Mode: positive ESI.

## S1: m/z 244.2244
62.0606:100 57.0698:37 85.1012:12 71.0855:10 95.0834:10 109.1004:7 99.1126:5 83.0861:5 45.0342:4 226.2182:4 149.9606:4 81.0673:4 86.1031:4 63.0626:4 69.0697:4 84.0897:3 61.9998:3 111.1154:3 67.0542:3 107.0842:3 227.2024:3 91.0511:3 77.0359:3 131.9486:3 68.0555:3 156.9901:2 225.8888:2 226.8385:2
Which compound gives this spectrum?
Likely N-lauroylethanolamine, CCCCCCCCCCCC(=O)NCCO or a close isomer (C14H29NO2, [M+H]+). Class: Organonitrogen compounds. Observed at 16.5 min.
Annotated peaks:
- 109.1004 C8H13+
- 85.1012 C6H13+
- 83.0861 C6H11+
- 71.0855 C5H11+
- 62.0606 C2H8NO+
- 57.0698 C4H9+
- 45.0342 C2H5O+
Ranked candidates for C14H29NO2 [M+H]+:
- N-lauroylethanolamine, CCCCCCCCCCCC(=O)NCCO (89%)
- other (11%)

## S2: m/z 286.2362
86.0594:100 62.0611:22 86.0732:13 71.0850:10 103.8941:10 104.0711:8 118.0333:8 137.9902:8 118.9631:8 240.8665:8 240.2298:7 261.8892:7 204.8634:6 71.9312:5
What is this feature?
Ion formula probably C16H32NO3+. Observed at 19.8 min.
Annotated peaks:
- 240.2298 C15H30NO+
- 104.0711 C4H10NO2+
- 86.0594 C4H8NO+
- 71.0850 C5H11+
- 62.0611 C2H8NO+
Ranked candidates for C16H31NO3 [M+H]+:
- CCCCCCCCCCCC(=O)OCCNC(C)=O (in silico) (7%)
- GABA-C12:0, CCCCCCCCCCCC(=O)NCCCC(=O)O (4%)
- other (89%)

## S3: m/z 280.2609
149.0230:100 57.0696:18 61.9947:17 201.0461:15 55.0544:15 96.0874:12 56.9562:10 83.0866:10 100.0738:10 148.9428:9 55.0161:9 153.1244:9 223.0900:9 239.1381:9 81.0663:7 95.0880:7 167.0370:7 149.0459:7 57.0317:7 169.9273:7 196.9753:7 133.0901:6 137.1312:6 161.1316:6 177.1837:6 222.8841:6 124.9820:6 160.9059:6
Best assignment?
Ion formula probably C18H34NO+. This scan alone may not settle the call. Much of the strong signal is not assigned to this ion. Observed at 20.1 min.

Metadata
Sample origin: Nepenthes x ventrata
Acquired on: Bruker Daltonics maXis series
Study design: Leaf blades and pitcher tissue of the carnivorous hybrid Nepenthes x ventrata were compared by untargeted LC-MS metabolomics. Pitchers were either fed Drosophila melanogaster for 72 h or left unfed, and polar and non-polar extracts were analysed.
Extract: polar (methanol buffer)
Treatment: fed Drosophila melanogaster
Material: pitcher tissue
Time: 72 h
Method: diluted 1:10 injection, positive mode
Study: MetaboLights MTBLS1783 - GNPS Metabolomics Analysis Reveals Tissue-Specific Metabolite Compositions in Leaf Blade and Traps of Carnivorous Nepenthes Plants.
Keywords: GNPS Metabolomics MetaboLights
